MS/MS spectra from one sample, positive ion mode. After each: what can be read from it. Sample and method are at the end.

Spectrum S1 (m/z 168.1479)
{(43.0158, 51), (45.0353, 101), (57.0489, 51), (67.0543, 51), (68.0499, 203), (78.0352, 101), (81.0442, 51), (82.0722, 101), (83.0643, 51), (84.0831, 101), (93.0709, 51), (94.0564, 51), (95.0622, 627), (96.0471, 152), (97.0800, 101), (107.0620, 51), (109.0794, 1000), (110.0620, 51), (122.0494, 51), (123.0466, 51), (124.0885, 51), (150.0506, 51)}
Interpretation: No annotation. RT 319 s.

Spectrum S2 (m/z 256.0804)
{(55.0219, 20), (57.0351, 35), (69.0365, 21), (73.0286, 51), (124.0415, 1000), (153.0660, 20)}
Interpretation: Likely ribosylnicotinic acid, O=C([O-])c1ccc[n+](C2OC(CO)C(O)C2O)c1 (C11H14NO6, [M]+). Class: Organooxygen compounds. Estimated probability 0.82. RT 319 s.
Structure candidates for C11H13NO6 [M]+, most likely first: ribosylnicotinic acid, O=C([O-])c1ccc[n+](C2OC(CO)C(O)C2O)c1 0.82 | not listed 0.18
Peaks: 73.0286 C3H5O2+ | 124.0415 C6H6NO2+ from *[n+]1cccc(C(=O)[O-])c1

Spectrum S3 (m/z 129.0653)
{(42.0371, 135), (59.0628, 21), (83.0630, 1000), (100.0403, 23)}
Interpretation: Likely formula C5H8N2O2 ([M+H]+, ion C5H9N2O2+). RT 320 s.

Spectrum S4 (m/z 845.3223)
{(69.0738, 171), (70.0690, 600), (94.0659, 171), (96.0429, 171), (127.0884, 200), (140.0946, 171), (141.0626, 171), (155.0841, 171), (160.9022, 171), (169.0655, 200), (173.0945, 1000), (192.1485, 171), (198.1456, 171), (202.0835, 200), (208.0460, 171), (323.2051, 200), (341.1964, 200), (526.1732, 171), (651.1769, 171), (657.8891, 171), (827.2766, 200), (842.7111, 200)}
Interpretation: Low-mass fragments fit 94.0659 C6H8N+. RT 321 s.

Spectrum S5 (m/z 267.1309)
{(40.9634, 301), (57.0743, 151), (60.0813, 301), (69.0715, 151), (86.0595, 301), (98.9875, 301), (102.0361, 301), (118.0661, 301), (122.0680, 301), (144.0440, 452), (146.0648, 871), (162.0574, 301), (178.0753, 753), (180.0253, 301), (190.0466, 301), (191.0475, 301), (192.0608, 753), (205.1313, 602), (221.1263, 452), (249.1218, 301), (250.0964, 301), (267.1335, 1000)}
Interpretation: Precursor loses H2O to 249.1218. Low-mass fragments fit 118.0661 C8H8N+, 86.0595 C4H8NO+, 69.0715 C5H9+, 60.0813 C3H10N+. RT 321 s.

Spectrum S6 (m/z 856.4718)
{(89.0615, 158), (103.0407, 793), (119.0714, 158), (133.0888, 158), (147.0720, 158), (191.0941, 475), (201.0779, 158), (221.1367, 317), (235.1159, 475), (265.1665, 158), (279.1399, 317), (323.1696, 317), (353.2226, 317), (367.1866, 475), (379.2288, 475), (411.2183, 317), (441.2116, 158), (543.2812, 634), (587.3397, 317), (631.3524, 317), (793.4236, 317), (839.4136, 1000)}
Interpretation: Low-mass fragments fit 119.0714 C5H11O3+, 89.0615 C4H9O2+. RT 322 s.

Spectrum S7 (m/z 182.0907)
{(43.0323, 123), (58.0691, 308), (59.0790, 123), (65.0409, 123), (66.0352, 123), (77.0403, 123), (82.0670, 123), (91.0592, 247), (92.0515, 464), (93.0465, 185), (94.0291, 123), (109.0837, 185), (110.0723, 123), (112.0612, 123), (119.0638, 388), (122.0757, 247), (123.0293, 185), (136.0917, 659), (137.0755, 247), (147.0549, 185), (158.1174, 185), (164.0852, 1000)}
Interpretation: Ion formula probably C8H12N3O2+. This spectrum alone may not be enough to confirm it. Much of the strong signal is not assigned to this ion. RT 322 s.

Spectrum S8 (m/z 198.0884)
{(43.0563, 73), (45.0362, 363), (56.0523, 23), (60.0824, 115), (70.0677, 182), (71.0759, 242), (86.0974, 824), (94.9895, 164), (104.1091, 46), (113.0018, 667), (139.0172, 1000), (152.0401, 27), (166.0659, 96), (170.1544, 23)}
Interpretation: Ion formula C6H17NO4P+; adduct and structure open. Estimated probability 1.00. RT 322 s.
Structure candidates for C6H16NO4P [M+H]+, most likely first: 2-[hydroxy(methoxy)phosphoryl]oxyethyl-trimethylazanium, COP(=O)([O-])OCC[N+](C)(C)C 0.30 | not listed 0.70
Peaks: 60.0824 C3H10N+ | 86.0974 C5H12N+ | 94.9895 CH4O3P+ | 104.1091 C5H14NO+ (CH3O3P lost) | 113.0018 CH6O4P+ (C5H11N lost) | 139.0172 C3H8O4P+ (C3H9N lost)

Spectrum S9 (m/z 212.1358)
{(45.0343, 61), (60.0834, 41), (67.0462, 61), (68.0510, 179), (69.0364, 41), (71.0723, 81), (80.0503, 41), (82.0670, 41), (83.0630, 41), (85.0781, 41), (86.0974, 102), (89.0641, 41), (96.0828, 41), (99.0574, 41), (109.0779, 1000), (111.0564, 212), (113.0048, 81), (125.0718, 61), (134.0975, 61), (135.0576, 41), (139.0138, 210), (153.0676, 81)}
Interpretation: Low-mass fragments fit 45.0343 C2H5O+. RT 322 s.

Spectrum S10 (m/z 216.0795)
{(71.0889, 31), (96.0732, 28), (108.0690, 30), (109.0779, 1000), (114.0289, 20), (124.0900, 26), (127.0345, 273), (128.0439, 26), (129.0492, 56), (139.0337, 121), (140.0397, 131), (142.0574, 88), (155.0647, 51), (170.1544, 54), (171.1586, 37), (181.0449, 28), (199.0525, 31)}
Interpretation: Likely formula C8H13N3O2S ([M+H]+, ion C8H14N3O2S+). Class: Carboxylic acids and derivatives. Estimated probability 0.82. RT 322 s.
Structure candidates for C8H13N3O2S [M+H]+, most likely first: CSc1ncn(C)c1CC(N)C(=O)O (in silico) 0.15 | CSc1ncc(CC(N)C(=O)O)n1C 0.06 | CSc1c(CC(N)C(=O)O)ncn1C (in silico) 0.03 | not listed 0.76
Peaks: 109.0779 C6H9N2+ | 127.0345 C5H7N2S+ (C3H7NO2 lost) | 129.0492 C5H9N2S+ (C3H5NO2 lost) | 139.0337 C6H7N2S+ (C2H7NO2 lost) | 155.0647 C7H11N2S+ (CH3NO2 lost)

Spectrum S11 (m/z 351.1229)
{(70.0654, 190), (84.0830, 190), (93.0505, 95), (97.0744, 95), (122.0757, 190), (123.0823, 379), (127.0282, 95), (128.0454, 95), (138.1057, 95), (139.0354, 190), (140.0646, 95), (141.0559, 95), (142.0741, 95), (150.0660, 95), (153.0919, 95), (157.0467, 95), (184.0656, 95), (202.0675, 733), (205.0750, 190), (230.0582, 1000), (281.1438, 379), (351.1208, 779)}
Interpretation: Low-mass fragments fit 84.0830 C5H10N+, 70.0654 C4H8N+. RT 322 s.

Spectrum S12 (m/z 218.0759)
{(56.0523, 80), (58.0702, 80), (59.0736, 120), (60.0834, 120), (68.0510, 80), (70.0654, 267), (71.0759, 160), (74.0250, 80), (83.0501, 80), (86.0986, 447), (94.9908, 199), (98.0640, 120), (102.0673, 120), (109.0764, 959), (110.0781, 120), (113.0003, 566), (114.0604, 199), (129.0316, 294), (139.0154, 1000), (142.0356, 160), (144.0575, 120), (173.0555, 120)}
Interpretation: Ion formula probably C8H14N3O2S+. What was isolated is the M+2 isotope of that ion. RT 323 s.

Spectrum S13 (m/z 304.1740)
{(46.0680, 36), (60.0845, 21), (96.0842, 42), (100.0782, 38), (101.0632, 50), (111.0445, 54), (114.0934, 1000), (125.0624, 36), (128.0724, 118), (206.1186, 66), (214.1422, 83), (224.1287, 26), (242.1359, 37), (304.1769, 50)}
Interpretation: Ion formula probably C14H26NO6+. This spectrum alone may not be enough to confirm it. Estimated probability 0.82. RT 323 s.
Peaks: 111.0445 C6H7O2+ | 114.0934 C6H12NO+ | 128.0724 C6H10NO2+ | 206.1186 C12H16NO2+ (C2H10O4 lost) | 304.1769 C14H26NO6+ (precursor)

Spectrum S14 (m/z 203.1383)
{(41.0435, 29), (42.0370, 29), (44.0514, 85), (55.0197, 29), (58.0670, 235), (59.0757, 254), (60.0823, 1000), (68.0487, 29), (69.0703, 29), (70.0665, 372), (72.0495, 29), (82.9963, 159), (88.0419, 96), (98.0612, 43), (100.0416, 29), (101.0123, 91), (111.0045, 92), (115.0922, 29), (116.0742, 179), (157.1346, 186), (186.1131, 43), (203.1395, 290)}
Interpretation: Likely formula C9H18N2O3 ([M+H]+, ion C9H19N2O3+). Class: Carboxylic acids and derivatives. Estimated probability 0.79. RT 324 s.
Peaks: 44.0514 C2H6N+ | 58.0670 C3H8N+ | 60.0823 C3H10N+ | 70.0665 C4H8N+ | 98.0612 C5H8NO+ | 157.1346 C8H17N2O+ (CH2O2 lost) | 186.1131 C9H16NO3+ (NH3 lost) | 203.1395 C9H19N2O3+ (precursor)

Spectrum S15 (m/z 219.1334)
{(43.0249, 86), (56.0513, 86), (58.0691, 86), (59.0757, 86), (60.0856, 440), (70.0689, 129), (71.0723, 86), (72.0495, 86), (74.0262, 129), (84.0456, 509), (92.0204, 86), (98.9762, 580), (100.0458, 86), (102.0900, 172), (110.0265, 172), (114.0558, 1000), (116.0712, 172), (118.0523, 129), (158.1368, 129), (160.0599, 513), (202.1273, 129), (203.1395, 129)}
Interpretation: Ion formula probably C9H19N2O4+. RT 324 s.

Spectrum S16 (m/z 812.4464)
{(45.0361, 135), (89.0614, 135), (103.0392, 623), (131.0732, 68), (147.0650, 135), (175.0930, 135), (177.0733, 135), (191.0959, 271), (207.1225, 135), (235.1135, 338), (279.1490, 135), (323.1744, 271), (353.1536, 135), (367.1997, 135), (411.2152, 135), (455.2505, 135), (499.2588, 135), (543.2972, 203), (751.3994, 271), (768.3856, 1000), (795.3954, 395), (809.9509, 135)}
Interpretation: Low-mass fragments fit 103.0392 C4H7O3+, 89.0614 C4H9O2+. RT 324 s.

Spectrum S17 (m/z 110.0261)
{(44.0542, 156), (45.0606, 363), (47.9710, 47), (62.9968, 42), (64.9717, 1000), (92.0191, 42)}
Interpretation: Ion formula C2H8NO2S+; adduct and structure open. Much of the strong signal is not assigned to this ion. RT 324 s.

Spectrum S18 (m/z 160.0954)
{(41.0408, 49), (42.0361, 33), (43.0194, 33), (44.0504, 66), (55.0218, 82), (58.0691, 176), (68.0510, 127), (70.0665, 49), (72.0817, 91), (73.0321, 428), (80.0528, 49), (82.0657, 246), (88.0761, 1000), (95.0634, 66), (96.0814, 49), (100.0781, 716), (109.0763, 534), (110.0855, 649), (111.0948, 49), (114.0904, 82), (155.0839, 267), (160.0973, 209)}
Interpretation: Ion formula C7H14NO3+; adduct and structure open. This scan alone may not settle the call. Much of the strong signal is not assigned to this ion. RT 324 s.

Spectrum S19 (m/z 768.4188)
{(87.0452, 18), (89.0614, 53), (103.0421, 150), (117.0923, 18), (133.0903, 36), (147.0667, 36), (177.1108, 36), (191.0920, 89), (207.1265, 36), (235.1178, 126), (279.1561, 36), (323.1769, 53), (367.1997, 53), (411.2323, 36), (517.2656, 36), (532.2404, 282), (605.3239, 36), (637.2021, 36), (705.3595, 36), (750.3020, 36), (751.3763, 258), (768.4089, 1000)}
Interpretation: Low-mass fragments fit 89.0614 C4H9O2+, 87.0452 C4H7O2+. RT 325 s.

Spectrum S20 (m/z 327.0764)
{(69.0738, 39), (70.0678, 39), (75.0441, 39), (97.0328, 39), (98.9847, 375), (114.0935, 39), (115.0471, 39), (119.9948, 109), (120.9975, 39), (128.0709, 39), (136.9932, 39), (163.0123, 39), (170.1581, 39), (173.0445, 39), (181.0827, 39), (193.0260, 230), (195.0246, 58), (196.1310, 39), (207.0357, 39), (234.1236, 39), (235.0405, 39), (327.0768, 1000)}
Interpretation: Low-mass fragments fit 114.0935 C6H12NO+, 75.0441 C3H7O2+. RT 325 s.

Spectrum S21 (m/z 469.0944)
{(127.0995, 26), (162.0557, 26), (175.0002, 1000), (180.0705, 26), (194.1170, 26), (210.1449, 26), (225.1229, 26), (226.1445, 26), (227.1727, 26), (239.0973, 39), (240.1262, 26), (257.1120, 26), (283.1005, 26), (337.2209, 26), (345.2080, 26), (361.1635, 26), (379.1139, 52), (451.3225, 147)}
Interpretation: Ion formula probably C16H22KN4O10+. This ion alone may not settle the call. Estimated probability 0.73. RT 325 s.
Peaks: 379.1139 C12H19N4O10+ (C4H3K lost)

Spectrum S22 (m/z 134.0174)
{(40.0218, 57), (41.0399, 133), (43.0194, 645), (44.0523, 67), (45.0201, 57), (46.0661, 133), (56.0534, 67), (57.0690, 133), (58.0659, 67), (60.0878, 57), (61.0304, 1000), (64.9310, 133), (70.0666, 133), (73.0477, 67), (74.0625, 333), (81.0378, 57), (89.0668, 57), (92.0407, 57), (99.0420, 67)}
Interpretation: Low-mass fragments fit 61.0304 C2H5O2+. RT 327 s.

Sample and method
Organism or sample type: Haliotis discus hannai
Instrument: ABI Sciex 5600 TripleTOF
Study design: Juvenile Pacific abalone were acclimated at 10 °C or 30 °C for 62 days, then exposed to acute 31 °C heat stress. Hepatopancreas metabolomes were compared before and after heat exposure to study metabolic adaptation to heat.
This injection: method: positive ion mode, HILIC; material: hepatopancreas; acclimation: 30 °C for 62 days; treatment: 31 °C acute heat for 3 hours; heat exposure: group H exposure to 31°C for 3hours
Title: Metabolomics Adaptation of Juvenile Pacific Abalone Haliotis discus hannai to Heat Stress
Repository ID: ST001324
